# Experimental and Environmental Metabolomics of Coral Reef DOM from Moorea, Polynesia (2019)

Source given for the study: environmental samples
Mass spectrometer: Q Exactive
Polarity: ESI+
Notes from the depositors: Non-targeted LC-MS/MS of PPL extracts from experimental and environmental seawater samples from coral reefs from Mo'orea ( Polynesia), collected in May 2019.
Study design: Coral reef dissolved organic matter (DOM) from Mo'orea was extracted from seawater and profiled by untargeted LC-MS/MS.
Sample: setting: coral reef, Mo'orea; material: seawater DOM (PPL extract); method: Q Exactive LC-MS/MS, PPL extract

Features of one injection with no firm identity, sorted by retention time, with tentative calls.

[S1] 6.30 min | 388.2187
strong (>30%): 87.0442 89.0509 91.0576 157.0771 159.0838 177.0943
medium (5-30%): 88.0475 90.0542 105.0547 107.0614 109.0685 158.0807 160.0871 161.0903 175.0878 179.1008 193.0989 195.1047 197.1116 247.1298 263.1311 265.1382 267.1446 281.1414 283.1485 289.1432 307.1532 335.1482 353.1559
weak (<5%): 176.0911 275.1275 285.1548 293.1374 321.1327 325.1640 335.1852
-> By mass alone: 105.0547 C4H9O3+, 87.0442 C4H7O2+. No confident formula. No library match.

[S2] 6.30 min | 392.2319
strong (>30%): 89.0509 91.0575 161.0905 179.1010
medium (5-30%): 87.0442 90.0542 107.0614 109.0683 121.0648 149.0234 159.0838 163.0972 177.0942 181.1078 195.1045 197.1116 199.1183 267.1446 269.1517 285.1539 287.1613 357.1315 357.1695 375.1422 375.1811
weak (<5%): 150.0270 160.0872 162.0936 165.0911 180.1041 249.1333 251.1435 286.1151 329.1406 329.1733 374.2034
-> By mass alone: 121.0648 C8H9O+, 87.0442 C4H7O2+. No confident formula. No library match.

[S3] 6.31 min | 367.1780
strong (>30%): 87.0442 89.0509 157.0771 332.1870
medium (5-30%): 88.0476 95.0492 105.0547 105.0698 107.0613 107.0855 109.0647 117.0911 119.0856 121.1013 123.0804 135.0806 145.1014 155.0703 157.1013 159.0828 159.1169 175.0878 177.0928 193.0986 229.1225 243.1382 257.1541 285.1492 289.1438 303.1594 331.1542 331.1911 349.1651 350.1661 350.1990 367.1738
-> Best ion formula, uncertain: C19H27O7+.
Peak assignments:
- m/z 87.0442 C4H7O2+
- m/z 95.0492 C6H7O+
- m/z 105.0547 C4H9O3+
- m/z 105.0698 C8H9+
- m/z 107.0855 C8H11+
- m/z 109.0647 C7H9O+
- m/z 117.0911 C6H13O2+
- m/z 119.0856 C9H11+
- m/z 121.1013 C9H13+
- m/z 123.0804 C8H11O+
- m/z 135.0806 C9H11O+
- m/z 145.1014 C11H13+
- m/z 155.0703 C8H11O3+
- m/z 157.1013 C12H13+
- m/z 159.1169 C12H15+
- m/z 229.1225 C15H17O2+
- m/z 243.1382 C16H19O2+
- m/z 257.1541 C17H21O2+
- m/z 285.1492 C18H21O3+ loss of CH6O4
- m/z 289.1438 C17H21O4+ loss of C2H6O3
- m/z 303.1594 C18H23O4+ loss of CH2O2 + H2O
- m/z 331.1542 C19H23O5+ loss of 2 H2O
- m/z 349.1651 C19H25O6+ loss of H2O
- m/z 367.1738 C19H27O7+ precursor
